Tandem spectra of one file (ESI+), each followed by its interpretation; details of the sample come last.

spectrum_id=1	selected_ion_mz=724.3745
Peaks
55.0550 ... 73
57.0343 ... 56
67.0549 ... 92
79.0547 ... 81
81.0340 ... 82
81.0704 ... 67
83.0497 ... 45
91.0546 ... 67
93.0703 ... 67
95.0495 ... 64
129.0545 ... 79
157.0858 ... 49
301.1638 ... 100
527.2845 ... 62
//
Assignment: Ion formula probably C33H58NO16+. Estimated probability 0.77. CE 27.5.
Annotated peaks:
55.0550 C4H7+
57.0343 C3H5O+
67.0549 C5H7+
79.0547 C6H7+
81.0340 C5H5O+
81.0704 C6H9+
83.0497 C5H7O+
91.0546 C7H7+
93.0703 C7H9+
95.0495 C6H7O+
129.0545 C6H9O3+
157.0858 C8H13O3+
301.1638 C15H25O6+
527.2845 C27H43O10+

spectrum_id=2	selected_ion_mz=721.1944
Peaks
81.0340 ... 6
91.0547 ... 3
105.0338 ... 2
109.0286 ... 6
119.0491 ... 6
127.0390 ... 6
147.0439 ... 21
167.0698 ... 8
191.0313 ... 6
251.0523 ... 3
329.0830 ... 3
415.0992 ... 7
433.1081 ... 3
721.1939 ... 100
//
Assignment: [M+Na]+ of C31H38O18; a weak lead is CC(=O)OCC1OC(OC2(COC(C)=O)OC(CO)C(O)C2OC(=O)C=Cc2ccc(O)cc2)C(OC(C)=O)C(OC(C)=O)C1OC(C)=O or something close to it. Likely class: Carboxylic acids and derivatives. Estimated probability 0.52. CE 27.5.
Annotated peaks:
81.0340 C5H5O+
91.0547 C7H7+
105.0338 C7H5O+
109.0286 C6H5O2+
119.0491 C8H7O+
127.0390 C6H7O3+
147.0439 C9H7O2+
167.0698 C9H11O3+
191.0313 C8H8NaO4+
251.0523 C10H12NaO6+
415.0992 C19H20NaO9+
721.1939 C31H38NaO18+ (precursor)

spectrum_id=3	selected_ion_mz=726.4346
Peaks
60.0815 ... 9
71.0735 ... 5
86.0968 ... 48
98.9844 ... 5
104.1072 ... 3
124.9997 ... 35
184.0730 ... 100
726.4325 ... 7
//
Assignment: Formula candidates: C38H65NO10P+ (90% of fragment height); C43H61NNaO7+ (93% of fragment height). If right, neutral C38H64NO10P, [M+H]+. Assuming C38H65NO10P+: main product ions: 184.0730 C5H15NO4P+, 124.9997 C2H6O4P+, 98.9844 H4O4P+, 86.0968 C5H12N+, 60.0815 C3H10N+. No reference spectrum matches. CE 27.5.

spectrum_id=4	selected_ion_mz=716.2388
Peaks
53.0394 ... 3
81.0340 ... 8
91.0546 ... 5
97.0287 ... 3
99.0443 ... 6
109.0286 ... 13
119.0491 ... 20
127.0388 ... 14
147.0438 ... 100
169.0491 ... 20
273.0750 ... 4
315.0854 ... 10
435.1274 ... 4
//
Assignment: Likely formula C31H38O18 ([M+NH4]+, ion C31H42NO18+). Likely class: Carboxylic acids and derivatives. Estimated probability 0.98. CE 27.5.
Annotated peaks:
81.0340 C5H5O+
91.0546 C7H7+
99.0443 C5H7O2+
109.0286 C6H5O2+
119.0491 C8H7O+
127.0388 C6H7O3+
147.0438 C9H7O2+
169.0491 C8H9O4+
Structure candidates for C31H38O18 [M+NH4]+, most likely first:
CC(=O)OCC1OC(OC2(COC(C)=O)OC(COC(=O)C=Cc3ccc(O)cc3)C(OC(C)=O)C2O)C(O)C(OC(C)=O)C1OC(C)=O, p=0.05
CC(=O)OCC1OC(OC2(COC(C)=O)OC(COC(C)=O)C(OC(C)=O)C2OC(=O)C=Cc2ccc(O)cc2)C(OC(C)=O)C(O)C1O, p=0.05
CC(=O)OCC1OC(OC2(COC(C)=O)OC(COC(C)=O)C(O)C2OC(=O)C=Cc2ccc(O)cc2)C(OC(C)=O)C(OC(C)=O)C1O, p=0.04
none of these, p=0.86

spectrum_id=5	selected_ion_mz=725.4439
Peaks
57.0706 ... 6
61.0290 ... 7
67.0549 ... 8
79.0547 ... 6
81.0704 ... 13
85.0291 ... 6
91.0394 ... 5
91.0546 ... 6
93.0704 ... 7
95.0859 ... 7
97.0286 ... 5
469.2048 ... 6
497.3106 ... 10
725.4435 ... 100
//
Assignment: Low-mass fragments fit 97.0286 C5H5O2+, 95.0859 C7H11+, 93.0704 C7H9+, 91.0546 C7H7+, 91.0394 C3H7O3+, 85.0291 C4H5O2+, 81.0704 C6H9+, 79.0547 C6H7+, 67.0549 C5H7+, 61.0290 C2H5O2+, 57.0706 C4H9+. Formula candidates: C43H65O7S+ (92% of fragment height). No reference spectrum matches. CE 27.5.

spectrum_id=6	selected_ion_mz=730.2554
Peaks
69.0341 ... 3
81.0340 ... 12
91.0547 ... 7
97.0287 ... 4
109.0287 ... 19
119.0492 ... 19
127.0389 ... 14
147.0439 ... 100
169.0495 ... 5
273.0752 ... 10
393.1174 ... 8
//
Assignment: [M+NH4]+ of C32H40O18; a weak lead is Prunose i, CC(=O)OCC1OC(COC2(COC(C)=O)OC(COC(=O)C=Cc3ccc(O)cc3)C(OC(C)=O)C2O)C(O)C(OC(C)=O)C1OC(C)=O or something close to it. Estimated probability 0.50. CE 27.5.
Annotated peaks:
81.0340 C5H5O+
91.0547 C7H7+
97.0287 C5H5O2+
109.0287 C6H5O2+
119.0492 C8H7O+
127.0389 C6H7O3+
147.0439 C9H7O2+
169.0495 C8H9O4+
273.0752 C15H13O5+
393.1174 C19H21O9+

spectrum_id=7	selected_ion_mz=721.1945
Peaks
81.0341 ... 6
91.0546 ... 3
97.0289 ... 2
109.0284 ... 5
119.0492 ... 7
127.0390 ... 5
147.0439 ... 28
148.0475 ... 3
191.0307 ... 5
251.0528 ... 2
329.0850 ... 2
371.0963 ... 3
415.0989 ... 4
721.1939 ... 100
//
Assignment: [M+Na]+ of C31H38O18; a weak lead is CC(=O)OCC1OC(OC2(COC(C)=O)OC(CO)C(O)C2OC(=O)C=Cc2ccc(O)cc2)C(OC(C)=O)C(OC(C)=O)C1OC(C)=O or something close to it. Likely class: Carboxylic acids and derivatives. Estimated probability 0.52. CE 27.5.
Annotated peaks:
81.0341 C5H5O+
91.0546 C7H7+
97.0289 C5H5O2+
109.0284 C6H5O2+
119.0492 C8H7O+
127.0390 C6H7O3+
147.0439 C9H7O2+
191.0307 C8H8NaO4+
251.0528 C10H12NaO6+
329.0850 C12H18NaO9+
415.0989 C19H20NaO9+
721.1939 C31H38NaO18+ (precursor)

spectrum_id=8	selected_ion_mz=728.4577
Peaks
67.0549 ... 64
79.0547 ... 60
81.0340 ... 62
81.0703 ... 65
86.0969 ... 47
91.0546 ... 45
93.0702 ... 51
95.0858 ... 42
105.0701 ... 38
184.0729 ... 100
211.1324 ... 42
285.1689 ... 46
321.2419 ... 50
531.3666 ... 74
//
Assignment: Low-mass fragments fit 105.0701 C8H9+, 95.0858 C7H11+, 93.0702 C7H9+, 91.0546 C7H7+, 86.0969 C5H12N+, 81.0703 C6H9+, 81.0340 C5H5O+, 79.0547 C6H7+, 67.0549 C5H7+. No formula scored well. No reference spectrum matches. CE 27.5.

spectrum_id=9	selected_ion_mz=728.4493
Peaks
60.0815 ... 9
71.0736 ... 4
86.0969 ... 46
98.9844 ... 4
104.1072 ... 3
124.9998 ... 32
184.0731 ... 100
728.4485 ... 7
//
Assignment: A weak lead: PS 32:4, C38H66NO10P, [M+H]+. Estimated probability 0.67. CE 27.5.
Annotated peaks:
60.0815 C3H10N+
86.0969 C5H12N+
124.9998 C2H6O4P+
184.0731 C5H15NO4P+
728.4485 C38H67NO10P+ (precursor)

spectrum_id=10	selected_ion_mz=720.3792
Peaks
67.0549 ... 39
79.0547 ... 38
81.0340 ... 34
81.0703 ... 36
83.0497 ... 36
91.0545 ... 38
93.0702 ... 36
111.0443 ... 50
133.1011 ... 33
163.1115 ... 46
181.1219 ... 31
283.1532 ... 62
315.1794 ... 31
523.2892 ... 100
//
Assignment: Low-mass fragments fit 133.1011 C10H13+, 111.0443 C6H7O2+, 93.0702 C7H9+, 91.0545 C7H7+, 83.0497 C5H7O+, 81.0703 C6H9+, 81.0340 C5H5O+, 79.0547 C6H7+, 67.0549 C5H7+. No formula scored well. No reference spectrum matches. CE 27.5.

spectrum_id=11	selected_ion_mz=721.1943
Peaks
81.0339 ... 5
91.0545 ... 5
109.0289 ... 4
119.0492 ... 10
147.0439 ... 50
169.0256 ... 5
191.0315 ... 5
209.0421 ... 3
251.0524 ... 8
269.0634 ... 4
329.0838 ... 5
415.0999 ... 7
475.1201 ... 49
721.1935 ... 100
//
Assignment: [M+Na]+ of C31H38O18; a weak lead is CC(=O)OCC1OC(OC2(COC(C)=O)OC(COC(C)=O)C(OC(C)=O)C2OC(=O)C=Cc2ccc(O)cc2)C(OC(C)=O)C(O)C1O or something close to it. Likely class: Carboxylic acids and derivatives. Estimated probability 0.51. CE 27.5.
Annotated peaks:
81.0339 C5H5O+
91.0545 C7H7+
109.0289 C6H5O2+
119.0492 C8H7O+
147.0439 C9H7O2+
169.0256 C9H6NaO2+
191.0315 C8H8NaO4+
209.0421 C8H10NaO5+
251.0524 C10H12NaO6+
269.0634 C10H14NaO7+
329.0838 C12H18NaO9+
415.0999 C19H20NaO9+
475.1201 C21H24NaO11+
721.1935 C31H38NaO18+ (precursor)

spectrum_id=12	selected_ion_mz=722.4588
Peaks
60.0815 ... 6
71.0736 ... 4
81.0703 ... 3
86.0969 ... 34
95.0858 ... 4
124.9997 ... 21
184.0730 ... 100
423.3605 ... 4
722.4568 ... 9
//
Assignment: A weak lead: PC 28:2;O3, C36H68NO11P, [M+H]+. Estimated probability 0.69. CE 27.5.
Annotated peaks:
60.0815 C3H10N+
86.0969 C5H12N+
124.9997 C2H6O4P+
184.0730 C5H15NO4P+
423.3605 C23H52O4P+
722.4568 C36H69NO11P+ (precursor)

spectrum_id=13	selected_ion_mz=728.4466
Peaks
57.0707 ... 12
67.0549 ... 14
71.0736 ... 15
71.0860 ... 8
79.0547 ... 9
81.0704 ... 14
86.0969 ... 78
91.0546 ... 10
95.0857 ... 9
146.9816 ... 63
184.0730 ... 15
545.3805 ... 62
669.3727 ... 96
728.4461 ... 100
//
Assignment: A weak lead: PC 28:2;O2, C36H68NO10P, [M+Na]+. Estimated probability 0.67. CE 27.5.
Annotated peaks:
57.0707 C4H9+
67.0549 C5H7+
71.0860 C5H11+
79.0547 C6H7+
81.0704 C6H9+
86.0969 C5H12N+
91.0546 C7H7+
95.0857 C7H11+
146.9816 C2H5NaO4P+
669.3727 C33H59NaO10P+ (loss of C3H9N)
728.4461 C36H68NNaO10P+ (precursor)

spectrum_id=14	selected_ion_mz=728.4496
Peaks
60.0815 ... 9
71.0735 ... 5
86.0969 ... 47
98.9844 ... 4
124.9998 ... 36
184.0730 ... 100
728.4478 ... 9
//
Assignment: A weak lead: PS 32:4, C38H66NO10P, [M+H]+. Estimated probability 0.67. CE 27.5.
Annotated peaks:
60.0815 C3H10N+
86.0969 C5H12N+
98.9844 H4O4P+
124.9998 C2H6O4P+
184.0730 C5H15NO4P+
728.4478 C38H67NO10P+ (precursor)

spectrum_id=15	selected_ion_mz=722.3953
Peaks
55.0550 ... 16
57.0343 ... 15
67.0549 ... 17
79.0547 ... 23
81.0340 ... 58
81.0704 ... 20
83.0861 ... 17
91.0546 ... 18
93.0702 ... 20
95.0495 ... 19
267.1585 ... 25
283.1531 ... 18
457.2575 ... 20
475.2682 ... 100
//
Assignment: Ion formula probably C34H60NO15+. Estimated probability 0.63. CE 27.5.
Annotated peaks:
55.0550 C4H7+
57.0343 C3H5O+
67.0549 C5H7+
79.0547 C6H7+
81.0340 C5H5O+
81.0704 C6H9+
83.0861 C6H11+
91.0546 C7H7+
93.0702 C7H9+
95.0495 C6H7O+
267.1585 C15H23O4+

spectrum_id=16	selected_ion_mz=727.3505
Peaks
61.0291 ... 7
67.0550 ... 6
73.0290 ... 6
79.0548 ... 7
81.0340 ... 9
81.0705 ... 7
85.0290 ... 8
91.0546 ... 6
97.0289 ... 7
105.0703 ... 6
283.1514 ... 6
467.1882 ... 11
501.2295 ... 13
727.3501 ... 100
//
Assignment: Low-mass fragments fit 105.0703 C8H9+, 97.0289 C5H5O2+, 91.0546 C7H7+, 85.0290 C4H5O2+, 81.0705 C6H9+, 81.0340 C5H5O+, 79.0548 C6H7+, 73.0290 C3H5O2+. Formula candidates: C34H56NaO15+ (78% of fragment height). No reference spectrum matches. CE 27.5.

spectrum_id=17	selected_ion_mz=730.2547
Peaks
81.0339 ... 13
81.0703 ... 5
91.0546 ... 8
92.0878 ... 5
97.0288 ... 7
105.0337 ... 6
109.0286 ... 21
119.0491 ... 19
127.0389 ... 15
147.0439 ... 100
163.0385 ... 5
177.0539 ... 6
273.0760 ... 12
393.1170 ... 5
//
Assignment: [M+NH4]+ of C32H40O18; a weak lead is Prunose i, CC(=O)OCC1OC(COC2(COC(C)=O)OC(COC(=O)C=Cc3ccc(O)cc3)C(OC(C)=O)C2O)C(O)C(OC(C)=O)C1OC(C)=O or something close to it. Estimated probability 0.50. CE 27.5.
Annotated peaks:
81.0339 C5H5O+
81.0703 C6H9+
91.0546 C7H7+
97.0288 C5H5O2+
105.0337 C7H5O+
109.0286 C6H5O2+
119.0491 C8H7O+
127.0389 C6H7O3+
147.0439 C9H7O2+
163.0385 C9H7O3+
177.0539 C10H9O3+
273.0760 C15H13O5+
393.1170 C19H21O9+

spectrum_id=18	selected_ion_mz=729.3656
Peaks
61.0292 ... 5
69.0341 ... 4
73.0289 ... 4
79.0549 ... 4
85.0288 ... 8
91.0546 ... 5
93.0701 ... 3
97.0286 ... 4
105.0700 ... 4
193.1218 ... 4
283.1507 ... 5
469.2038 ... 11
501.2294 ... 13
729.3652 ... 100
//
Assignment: Low-mass fragments fit 105.0700 C8H9+, 97.0286 C5H5O2+, 93.0701 C7H9+, 91.0546 C7H7+, 85.0288 C4H5O2+, 79.0549 C6H7+, 73.0289 C3H5O2+, 69.0341 C4H5O+. Formula candidates: C34H58NaO15+ (85% of fragment height). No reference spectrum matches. CE 27.5.

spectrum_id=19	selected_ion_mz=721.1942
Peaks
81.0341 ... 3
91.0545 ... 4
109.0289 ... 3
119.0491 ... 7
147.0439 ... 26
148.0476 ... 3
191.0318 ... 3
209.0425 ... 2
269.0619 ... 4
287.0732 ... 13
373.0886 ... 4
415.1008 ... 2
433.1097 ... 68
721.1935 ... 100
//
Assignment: Likely formula C31H38O18 ([M+Na]+, ion C31H38NaO18+). Likely class: Carboxylic acids and derivatives. Estimated probability 0.99. CE 27.5.
Annotated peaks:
91.0545 C7H7+
109.0289 C6H5O2+
119.0491 C8H7O+
147.0439 C9H7O2+
191.0318 C8H8NaO4+
287.0732 C10H16NaO8+
373.0886 C17H18NaO8+
433.1097 C19H22NaO10+
721.1935 C31H38NaO18+ (precursor)
Structure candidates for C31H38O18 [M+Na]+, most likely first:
CC(=O)OCC1OC(OC2(CO)OC(COC(C)=O)C(OC(C)=O)C2OC(=O)C=Cc2ccc(O)cc2)C(O)C(OC(C)=O)C1OC(C)=O, p=0.07
CC(=O)OCC1OC(OC2(COC(C)=O)OC(CO)C(OC(C)=O)C2OC(=O)C=Cc2ccc(O)cc2)C(O)C(OC(C)=O)C1OC(C)=O, p=0.03
CC(=O)OCC1OC(OC2(COC(C)=O)OC(COC(=O)C=Cc3ccc(O)cc3)C(OC(C)=O)C2O)C(O)C(OC(C)=O)C1OC(C)=O, p=0.03
none of these, p=0.87

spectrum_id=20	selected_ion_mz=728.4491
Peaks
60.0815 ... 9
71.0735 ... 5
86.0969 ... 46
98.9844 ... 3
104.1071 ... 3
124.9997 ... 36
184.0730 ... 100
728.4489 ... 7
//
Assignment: A weak lead: PS 32:4, C38H66NO10P, [M+H]+. Estimated probability 0.67. CE 27.5.
Annotated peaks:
60.0815 C3H10N+
86.0969 C5H12N+
124.9997 C2H6O4P+
184.0730 C5H15NO4P+
728.4489 C38H67NO10P+ (precursor)

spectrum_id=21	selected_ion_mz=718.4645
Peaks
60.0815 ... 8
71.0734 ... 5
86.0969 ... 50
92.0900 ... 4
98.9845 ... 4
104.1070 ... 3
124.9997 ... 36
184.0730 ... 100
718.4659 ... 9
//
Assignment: Formula candidates: C37H69NO10P+ (86% of fragment height). If right, neutral C37H68NO10P, [M+H]+. Assuming C37H69NO10P+: assigned ions: 184.0730 C5H15NO4P+, 124.9997 C2H6O4P+, 86.0969 C5H12N+, 60.0815 C3H10N+. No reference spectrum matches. CE 27.5.

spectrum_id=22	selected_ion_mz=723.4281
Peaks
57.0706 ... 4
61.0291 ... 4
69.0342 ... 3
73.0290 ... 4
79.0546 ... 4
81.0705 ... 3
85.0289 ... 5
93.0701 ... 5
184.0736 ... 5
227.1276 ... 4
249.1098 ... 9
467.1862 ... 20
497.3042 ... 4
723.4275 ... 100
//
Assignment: Likely formula C37H64O12 ([M+Na]+, ion C37H64NaO12+). Estimated probability 0.91. CE 27.5.
Annotated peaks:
57.0706 C4H9+
61.0291 C2H5O2+
69.0342 C4H5O+
73.0290 C3H5O2+
79.0546 C6H7+
81.0705 C6H9+
85.0289 C4H5O2+
93.0701 C7H9+
184.0736 C9H12O4+•
227.1276 C12H19O4+
249.1098 C12H18NaO4+
723.4275 C37H64NaO12+ (precursor)

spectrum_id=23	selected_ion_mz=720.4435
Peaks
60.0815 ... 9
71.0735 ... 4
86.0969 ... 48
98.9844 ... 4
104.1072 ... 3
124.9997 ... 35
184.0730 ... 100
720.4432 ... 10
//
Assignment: Likely the lipid PC 28:3;O3 (C36H66NO11P, [M+H]+). Estimated probability 0.74. CE 27.5.
Annotated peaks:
60.0815 C3H10N+
86.0969 C5H12N+
124.9997 C2H6O4P+
184.0730 C5H15NO4P+
720.4432 C36H67NO11P+ (precursor)

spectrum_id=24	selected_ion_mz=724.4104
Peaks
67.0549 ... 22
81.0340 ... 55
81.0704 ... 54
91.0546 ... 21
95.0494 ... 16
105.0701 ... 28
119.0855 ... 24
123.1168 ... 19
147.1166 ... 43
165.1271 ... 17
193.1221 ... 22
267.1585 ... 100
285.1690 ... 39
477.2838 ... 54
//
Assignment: Formula candidates: C34H62NO15+ (89% of fragment height). If right, neutral C34H58O15, [M+NH4]+. Assuming C34H62NO15+: fragments: 285.1690 C15H25O5+, 267.1585 C15H23O4+, 193.1221 C12H17O2+, 165.1271 C11H17O+, 147.1166 C11H15+, 123.1168 C9H15+, 119.0855 C9H11+, 105.0701 C8H9+, 95.0494 C6H7O+, 91.0546 C7H7+, 81.0704 C6H9+, 81.0340 C5H5O+, 67.0549 C5H7+. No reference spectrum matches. CE 27.5.

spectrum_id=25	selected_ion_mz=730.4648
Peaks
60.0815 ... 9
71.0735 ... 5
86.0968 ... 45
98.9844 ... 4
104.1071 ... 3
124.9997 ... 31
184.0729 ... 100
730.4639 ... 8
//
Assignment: Likely the lipid PC 30:4;O2 (C38H69NO10P, [M]+). Estimated probability 0.86. CE 27.5.
Annotated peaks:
60.0815 C3H10N+
86.0968 C5H12N+
124.9997 C2H6O4P+
184.0729 C5H15NO4P+
730.4639 C38H69NO10P+ (precursor)

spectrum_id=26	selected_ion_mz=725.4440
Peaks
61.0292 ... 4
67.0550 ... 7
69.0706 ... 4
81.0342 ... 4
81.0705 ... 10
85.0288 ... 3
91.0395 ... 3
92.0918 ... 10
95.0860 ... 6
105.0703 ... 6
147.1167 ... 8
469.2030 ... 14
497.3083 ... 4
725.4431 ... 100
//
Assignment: Low-mass fragments fit 147.1167 C11H15+, 105.0703 C8H9+, 95.0860 C7H11+, 91.0395 C3H7O3+, 85.0288 C4H5O2+, 81.0705 C6H9+, 81.0342 C5H5O+, 69.0706 C5H9+. No formula scored well. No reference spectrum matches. CE 27.5.

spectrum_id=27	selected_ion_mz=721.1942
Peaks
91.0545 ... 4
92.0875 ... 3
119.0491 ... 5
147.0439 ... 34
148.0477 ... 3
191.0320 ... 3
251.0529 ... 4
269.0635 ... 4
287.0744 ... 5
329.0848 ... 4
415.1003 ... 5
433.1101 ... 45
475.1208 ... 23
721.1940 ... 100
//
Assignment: Likely formula C31H38O18 ([M+Na]+, ion C31H38NaO18+). Likely class: Carboxylic acids and derivatives. Estimated probability 0.99. CE 27.5.
Annotated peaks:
91.0545 C7H7+
119.0491 C8H7O+
147.0439 C9H7O2+
191.0320 C8H8NaO4+
251.0529 C10H12NaO6+
269.0635 C10H14NaO7+
287.0744 C10H16NaO8+
329.0848 C12H18NaO9+
415.1003 C19H20NaO9+
433.1101 C19H22NaO10+
475.1208 C21H24NaO11+
721.1940 C31H38NaO18+ (precursor)
Structure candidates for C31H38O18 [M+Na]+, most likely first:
CC(=O)OCC1OC(OC2(CO)OC(COC(C)=O)C(OC(C)=O)C2OC(=O)C=Cc2ccc(O)cc2)C(O)C(OC(C)=O)C1OC(C)=O, p=0.07
CC(=O)OCC1OC(OC2(COC(C)=O)OC(CO)C(OC(C)=O)C2OC(=O)C=Cc2ccc(O)cc2)C(O)C(OC(C)=O)C1OC(C)=O, p=0.03
CC(=O)OCC1OC(OC2(COC(C)=O)OC(COC(=O)C=Cc3ccc(O)cc3)C(OC(C)=O)C2O)C(O)C(OC(C)=O)C1OC(C)=O, p=0.03
none of these, p=0.87

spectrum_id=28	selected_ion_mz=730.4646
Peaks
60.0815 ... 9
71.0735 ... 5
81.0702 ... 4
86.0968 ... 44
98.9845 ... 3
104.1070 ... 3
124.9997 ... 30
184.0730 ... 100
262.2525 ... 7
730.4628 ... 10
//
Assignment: Likely the lipid PC 30:4;O2 (C38H69NO10P, [M]+). Estimated probability 0.86. CE 27.5.
Annotated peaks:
60.0815 C3H10N+
86.0968 C5H12N+
124.9997 C2H6O4P+
184.0730 C5H15NO4P+
262.2525 C18H32N+
730.4628 C38H69NO10P+ (precursor)

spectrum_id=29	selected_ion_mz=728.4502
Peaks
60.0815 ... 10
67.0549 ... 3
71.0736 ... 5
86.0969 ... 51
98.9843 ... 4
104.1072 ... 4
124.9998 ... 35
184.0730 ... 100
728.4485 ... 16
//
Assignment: A weak lead: PS 32:4, C38H66NO10P, [M+H]+. Estimated probability 0.67. CE 27.5.
Annotated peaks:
60.0815 C3H10N+
86.0969 C5H12N+
98.9843 H4O4P+
124.9998 C2H6O4P+
184.0730 C5H15NO4P+
728.4485 C38H67NO10P+ (precursor)

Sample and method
Source given for the study: Prunus persica
MS platform: Q Exactive
Dataset: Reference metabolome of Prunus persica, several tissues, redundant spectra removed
